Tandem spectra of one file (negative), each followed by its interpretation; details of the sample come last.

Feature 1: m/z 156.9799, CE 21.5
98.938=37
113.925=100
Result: Likely inorganic or metal-containing ion. RT 19.1 min.

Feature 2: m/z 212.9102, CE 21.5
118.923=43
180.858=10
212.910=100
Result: Likely inorganic or metal-containing ion. RT 19.1 min.

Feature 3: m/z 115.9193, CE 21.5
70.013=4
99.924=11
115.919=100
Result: Likely inorganic or metal-containing ion. This scan alone may not settle the call. RT 19.1 min.

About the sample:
Sample origin: Solanum lycopersicum
Mass spectrometer: Thermo Q Exactive Plus Orbitrap
Strain: Moneymaker
Material: roots
Method: C30 reversed phase, negative mode
Treatment: hypoxia (48 h waterlogging)
Extract: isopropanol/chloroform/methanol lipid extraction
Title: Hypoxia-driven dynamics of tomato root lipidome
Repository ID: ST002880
